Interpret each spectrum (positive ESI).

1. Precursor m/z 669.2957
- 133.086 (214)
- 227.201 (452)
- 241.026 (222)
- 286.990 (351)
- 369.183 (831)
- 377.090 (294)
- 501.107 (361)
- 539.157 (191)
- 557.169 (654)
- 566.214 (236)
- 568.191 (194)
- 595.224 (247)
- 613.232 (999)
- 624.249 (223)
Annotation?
Precursor loses C4H8 to 613.232. Elutes at 1071 s.

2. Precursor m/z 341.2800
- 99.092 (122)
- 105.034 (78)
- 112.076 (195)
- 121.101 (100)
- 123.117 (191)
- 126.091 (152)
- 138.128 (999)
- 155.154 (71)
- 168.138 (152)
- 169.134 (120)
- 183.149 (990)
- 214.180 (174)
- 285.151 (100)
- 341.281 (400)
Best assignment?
Tentative composition C19H37N2O3+. (p = 0.63). Elutes at 1021 s.
Peak formulas, by exact mass: 341.281 = C19H37N2O3+ precursor; 214.180 = C12H24NO2+; 183.149 = C10H19N2O+; 169.134 = C9H17N2O+; 168.138 = C10H18NO+; 155.154 = C9H19N2+; 138.128 = C9H16N+; 126.091 = C7H12NO+; 123.117 = C9H15+; 121.101 = C9H13+; 112.076 = C6H10NO+; 105.034 = C7H5O+; 99.092 = C5H11N2+

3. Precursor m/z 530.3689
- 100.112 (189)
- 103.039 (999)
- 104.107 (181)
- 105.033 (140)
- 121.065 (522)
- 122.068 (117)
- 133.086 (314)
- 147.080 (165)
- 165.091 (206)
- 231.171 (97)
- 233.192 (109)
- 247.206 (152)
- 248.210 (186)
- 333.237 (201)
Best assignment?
Low-mass fragments fit 104.107 C5H14NO+, 103.039 C4H7O3+, 100.112 C6H14N+. Possible markers: 104.107 (choline). Elutes at 1047 s.

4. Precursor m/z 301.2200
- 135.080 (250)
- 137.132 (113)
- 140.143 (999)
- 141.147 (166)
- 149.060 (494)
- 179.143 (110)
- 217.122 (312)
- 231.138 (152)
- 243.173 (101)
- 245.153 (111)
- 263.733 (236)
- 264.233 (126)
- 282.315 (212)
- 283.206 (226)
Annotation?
Low-mass fragments fit 137.132 C10H17+. Elutes at 1054 s.

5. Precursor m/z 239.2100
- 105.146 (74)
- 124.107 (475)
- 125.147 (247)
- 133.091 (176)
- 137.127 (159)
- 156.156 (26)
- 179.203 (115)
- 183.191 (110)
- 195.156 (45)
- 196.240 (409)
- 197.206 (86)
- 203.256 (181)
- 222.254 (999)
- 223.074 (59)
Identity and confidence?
Ion formula C14H27N2O+; adduct and structure open. This scan alone may not settle the call. Much of the strong signal is not assigned to this ion. Elutes at 1061 s.

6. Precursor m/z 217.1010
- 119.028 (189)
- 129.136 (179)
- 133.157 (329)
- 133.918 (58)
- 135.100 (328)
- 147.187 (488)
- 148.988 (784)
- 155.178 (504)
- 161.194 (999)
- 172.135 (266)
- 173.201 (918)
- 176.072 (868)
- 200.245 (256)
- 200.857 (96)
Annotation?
Ion formula C17H13+; adduct and structure open. This scan alone may not settle the call. Much of the strong signal is not assigned to this ion. Elutes at 1033 s.

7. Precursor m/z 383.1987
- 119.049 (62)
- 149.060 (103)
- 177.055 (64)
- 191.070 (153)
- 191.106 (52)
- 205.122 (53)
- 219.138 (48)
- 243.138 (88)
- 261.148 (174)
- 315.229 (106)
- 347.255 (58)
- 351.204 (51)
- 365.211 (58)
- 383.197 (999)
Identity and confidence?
Likely formula C22H26N2O4 ([M+H]+, ion C22H27N2O4+). (p = 0.71). Elutes at 1012 s.
Peak formulas, by exact mass: 383.197 = C22H27N2O4+ precursor; 261.148 = C16H21O3+; 243.138 = C16H19O2+; 219.138 = C14H19O2+; 205.122 = C13H17O2+; 191.106 = C12H15O2+; 191.070 = C11H11O3+; 177.055 = C10H9O3+; 149.060 = C9H9O2+; 119.049 = C8H7O+

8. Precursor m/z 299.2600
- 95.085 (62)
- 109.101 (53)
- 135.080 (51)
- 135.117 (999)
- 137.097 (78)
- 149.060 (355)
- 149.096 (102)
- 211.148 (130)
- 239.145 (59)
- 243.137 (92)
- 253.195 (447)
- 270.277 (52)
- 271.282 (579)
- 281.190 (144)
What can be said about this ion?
Tentative composition C18H35O3+. Elutes at 1035 s.

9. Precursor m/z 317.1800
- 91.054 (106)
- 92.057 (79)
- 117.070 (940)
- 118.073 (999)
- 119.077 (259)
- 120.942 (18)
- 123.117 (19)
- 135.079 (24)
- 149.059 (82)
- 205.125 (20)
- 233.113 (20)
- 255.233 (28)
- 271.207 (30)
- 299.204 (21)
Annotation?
Low-mass fragments fit 117.070 C9H9+, 91.054 C7H7+. Elutes at 1086 s.

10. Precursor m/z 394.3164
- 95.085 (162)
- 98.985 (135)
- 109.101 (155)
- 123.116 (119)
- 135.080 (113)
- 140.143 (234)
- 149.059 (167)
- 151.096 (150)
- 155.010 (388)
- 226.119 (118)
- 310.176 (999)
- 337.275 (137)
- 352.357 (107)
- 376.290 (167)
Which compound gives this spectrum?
Low-mass fragments fit 140.143 C9H18N+, 123.116 C9H15+, 109.101 C8H13+, 95.085 C7H11+. Elutes at 1054 s.

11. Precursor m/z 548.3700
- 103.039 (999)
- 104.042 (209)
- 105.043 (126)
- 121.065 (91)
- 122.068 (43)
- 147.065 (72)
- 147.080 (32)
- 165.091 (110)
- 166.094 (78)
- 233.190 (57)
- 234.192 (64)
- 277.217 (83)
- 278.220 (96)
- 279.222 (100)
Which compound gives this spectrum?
Tentative composition C28H55NO7P+. This scan alone may not settle the call. (p = 0.58). Elutes at 1016 s.
Peak formulas, by exact mass: 277.217 = C18H29O2+; 233.190 = C16H25O+; 165.091 = C10H13O2+; 147.065 = C6H11O4+; 121.065 = C8H9O+; 103.039 = C4H7O3+

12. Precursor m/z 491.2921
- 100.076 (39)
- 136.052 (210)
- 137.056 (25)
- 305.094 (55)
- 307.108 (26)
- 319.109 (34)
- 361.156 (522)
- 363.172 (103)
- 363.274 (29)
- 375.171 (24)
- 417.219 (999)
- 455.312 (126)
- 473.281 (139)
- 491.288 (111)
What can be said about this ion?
Precursor loses H2O to 473.281. Formula candidates: C30H39N2O4+ (score 0.29, explains 85%). Elutes at 1021 s.

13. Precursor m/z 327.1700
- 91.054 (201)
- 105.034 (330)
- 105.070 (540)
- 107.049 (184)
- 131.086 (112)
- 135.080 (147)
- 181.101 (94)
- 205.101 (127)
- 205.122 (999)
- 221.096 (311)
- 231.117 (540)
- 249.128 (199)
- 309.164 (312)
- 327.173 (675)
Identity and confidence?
Low-mass fragments fit 131.086 C10H11+, 105.070 C8H9+, 91.054 C7H7+. Possible markers: 91.054 (benzyl or tropylium). Elutes at 1037 s.

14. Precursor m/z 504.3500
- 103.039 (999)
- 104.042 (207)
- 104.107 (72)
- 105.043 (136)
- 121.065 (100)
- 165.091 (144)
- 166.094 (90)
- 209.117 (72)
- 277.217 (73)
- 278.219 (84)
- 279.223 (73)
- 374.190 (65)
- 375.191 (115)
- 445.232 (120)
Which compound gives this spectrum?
Low-mass fragments fit 104.107 C5H14NO+, 103.039 C4H7O3+. Elutes at 1040 s.

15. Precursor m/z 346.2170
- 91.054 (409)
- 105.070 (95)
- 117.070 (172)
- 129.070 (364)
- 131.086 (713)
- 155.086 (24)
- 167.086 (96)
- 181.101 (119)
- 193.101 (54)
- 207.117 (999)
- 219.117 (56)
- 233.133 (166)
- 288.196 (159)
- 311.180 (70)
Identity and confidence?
Tentative composition C24H28NO+. (p = 0.82). Elutes at 1069 s.
Peak formulas, by exact mass: 311.180 = C24H23+; 233.133 = C18H17+; 219.117 = C17H15+; 207.117 = C16H15+; 193.101 = C15H13+; 181.101 = C14H13+; 167.086 = C13H11+; 131.086 = C10H11+; 129.070 = C10H9+; 117.070 = C9H9+; 105.070 = C8H9+; 91.054 = C7H7+

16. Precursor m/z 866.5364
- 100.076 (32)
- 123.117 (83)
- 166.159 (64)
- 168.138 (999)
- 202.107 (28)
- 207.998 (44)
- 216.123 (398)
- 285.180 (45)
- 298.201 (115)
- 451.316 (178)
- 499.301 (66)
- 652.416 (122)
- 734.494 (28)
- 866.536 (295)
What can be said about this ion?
Low-mass fragments fit 166.159 C11H20N+, 123.117 C9H15+. Elutes at 1067 s.

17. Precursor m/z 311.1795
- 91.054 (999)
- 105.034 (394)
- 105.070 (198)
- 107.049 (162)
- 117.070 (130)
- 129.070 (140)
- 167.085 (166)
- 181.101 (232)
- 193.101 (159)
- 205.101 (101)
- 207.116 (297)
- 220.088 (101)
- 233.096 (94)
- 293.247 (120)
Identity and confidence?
Low-mass fragments fit 129.070 C10H9+, 117.070 C9H9+, 105.070 C8H9+, 91.054 C7H7+. Possible markers: 91.054 (benzyl or tropylium). Formula candidates: C21H24FO+ (score 0.39, explains 85%). Elutes at 1011 s.

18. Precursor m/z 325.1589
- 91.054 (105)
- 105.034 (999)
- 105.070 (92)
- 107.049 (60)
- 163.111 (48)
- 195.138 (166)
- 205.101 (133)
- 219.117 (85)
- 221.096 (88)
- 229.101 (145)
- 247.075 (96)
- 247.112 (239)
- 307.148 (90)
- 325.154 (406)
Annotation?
Likely formula C24H20O ([M+H]+, ion C24H21O+). (p = 0.73). Elutes at 1036 s.
Peak formulas, by exact mass: 307.148 = C24H19+; 247.112 = C18H15O+; 229.101 = C18H13+; 221.096 = C16H13O+; 219.117 = C17H15+; 205.101 = C16H13+; 107.049 = C7H7O+; 105.070 = C8H9+; 105.034 = C7H5O+; 91.054 = C7H7+

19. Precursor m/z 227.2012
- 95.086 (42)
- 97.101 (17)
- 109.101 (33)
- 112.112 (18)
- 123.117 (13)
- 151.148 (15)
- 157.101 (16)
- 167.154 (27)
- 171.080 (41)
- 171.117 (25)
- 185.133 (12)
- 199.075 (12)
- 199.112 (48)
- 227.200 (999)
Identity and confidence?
Likely formula C14H26O2 ([M+H]+, ion C14H27O2+). Elutes at 1041 s.

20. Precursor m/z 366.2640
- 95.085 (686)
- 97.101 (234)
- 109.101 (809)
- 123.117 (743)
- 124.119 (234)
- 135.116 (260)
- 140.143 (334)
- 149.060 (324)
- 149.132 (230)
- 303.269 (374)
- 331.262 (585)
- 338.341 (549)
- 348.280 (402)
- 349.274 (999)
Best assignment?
Ion formula C21H36NO4+; adduct and structure open. This scan alone may not settle the call. Elutes at 1027 s.

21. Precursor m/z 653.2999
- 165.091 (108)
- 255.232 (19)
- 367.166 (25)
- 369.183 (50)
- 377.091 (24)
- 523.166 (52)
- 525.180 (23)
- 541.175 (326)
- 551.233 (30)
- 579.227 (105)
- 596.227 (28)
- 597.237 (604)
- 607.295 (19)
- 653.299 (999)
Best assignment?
Precursor loses C4H8 to 597.237. Formula candidates: C40H42N2NaO5+ (score 0.26, explains 97%); C42H41N2O5+ (score 0.09, explains 95%). Elutes at 1051 s.

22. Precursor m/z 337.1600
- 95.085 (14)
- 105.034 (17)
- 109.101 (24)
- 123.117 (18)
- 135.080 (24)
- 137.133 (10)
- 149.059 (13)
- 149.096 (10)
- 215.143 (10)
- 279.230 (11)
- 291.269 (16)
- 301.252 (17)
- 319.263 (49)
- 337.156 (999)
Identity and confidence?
Low-mass fragments fit 137.133 C10H17+, 123.117 C9H15+, 109.101 C8H13+, 95.085 C7H11+. Elutes at 1087 s.

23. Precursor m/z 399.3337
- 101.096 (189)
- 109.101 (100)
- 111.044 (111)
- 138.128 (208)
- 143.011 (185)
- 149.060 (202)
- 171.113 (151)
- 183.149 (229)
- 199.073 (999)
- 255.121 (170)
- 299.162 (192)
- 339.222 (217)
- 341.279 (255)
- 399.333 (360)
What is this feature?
Low-mass fragments fit 138.128 C9H16N+, 109.101 C8H13+. Elutes at 1022 s.

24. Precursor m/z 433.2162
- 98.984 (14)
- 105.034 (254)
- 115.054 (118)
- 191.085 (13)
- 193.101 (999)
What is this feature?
Low-mass fragments fit 115.054 C9H7+. Formula candidates: C31H29O2+ (score 0.30, explains 94%); C19H33N2O9+ (score 0.10, explains 94%). Elutes at 1009 s.

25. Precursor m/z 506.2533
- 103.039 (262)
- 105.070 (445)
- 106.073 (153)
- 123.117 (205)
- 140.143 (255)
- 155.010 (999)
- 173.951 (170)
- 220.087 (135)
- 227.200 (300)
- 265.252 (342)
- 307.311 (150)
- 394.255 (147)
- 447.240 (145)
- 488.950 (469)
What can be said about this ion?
Low-mass fragments fit 140.143 C9H18N+, 123.117 C9H15+, 105.070 C8H9+, 103.039 C4H7O3+. Elutes at 1058 s.

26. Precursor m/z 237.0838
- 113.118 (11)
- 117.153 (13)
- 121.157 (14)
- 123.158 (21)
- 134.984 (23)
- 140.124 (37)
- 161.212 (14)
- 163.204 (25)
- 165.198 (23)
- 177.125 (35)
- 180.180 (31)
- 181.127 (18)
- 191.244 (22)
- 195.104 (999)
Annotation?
Likely calcium adduct ion: CaC8H21O3S+. This scan alone may not settle the call. (p = 0.91). Elutes at 1043 s.

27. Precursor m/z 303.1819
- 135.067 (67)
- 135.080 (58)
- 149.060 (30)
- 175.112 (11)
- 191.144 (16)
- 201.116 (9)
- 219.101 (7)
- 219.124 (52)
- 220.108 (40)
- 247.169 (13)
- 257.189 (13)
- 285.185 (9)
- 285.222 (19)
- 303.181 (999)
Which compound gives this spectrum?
Formula candidates: C16H23N4O2+ (score 0.19, explains 87%). Elutes at 1011 s.

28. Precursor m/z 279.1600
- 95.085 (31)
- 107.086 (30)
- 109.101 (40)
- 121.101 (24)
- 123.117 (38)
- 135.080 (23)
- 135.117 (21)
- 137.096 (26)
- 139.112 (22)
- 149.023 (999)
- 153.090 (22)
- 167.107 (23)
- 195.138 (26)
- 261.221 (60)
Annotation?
Likely formula C16H22O4 ([M+H]+, ion C16H23O4+). Likely class: Benzene and substituted derivatives. (p = 0.95). Elutes at 1039 s.
Peak formulas, by exact mass: 149.023 = C8H5O3+; 109.101 = C8H13+
Structure candidates for C16H22O4 [M+H]+, most likely first: Dibutyl phthalate, CCCCOC(=O)c1ccccc1C(=O)OCCCC (0.30); Diisobutyl phthalate, CC(C)COC(=O)c1ccccc1C(=O)OCC(C)C (0.07); MEHP, CCCCC(CC)COC(=O)c1ccccc1C(=O)O (0.05); something else (0.58)

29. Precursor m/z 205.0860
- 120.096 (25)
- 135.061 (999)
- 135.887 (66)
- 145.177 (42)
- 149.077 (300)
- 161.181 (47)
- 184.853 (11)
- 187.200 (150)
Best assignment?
Tentative composition C12H13O3+. This scan alone may not settle the call. Much of the strong signal is not assigned to this ion. Elutes at 1065 s.

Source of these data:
Species: Homo sapiens
Acquired on: LTQ Orbitrap Velos
Material: primary human airway epithelial cells
Method: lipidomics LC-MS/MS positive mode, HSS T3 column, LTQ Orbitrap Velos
Treatment: mock infection
Time: 48 h
Study: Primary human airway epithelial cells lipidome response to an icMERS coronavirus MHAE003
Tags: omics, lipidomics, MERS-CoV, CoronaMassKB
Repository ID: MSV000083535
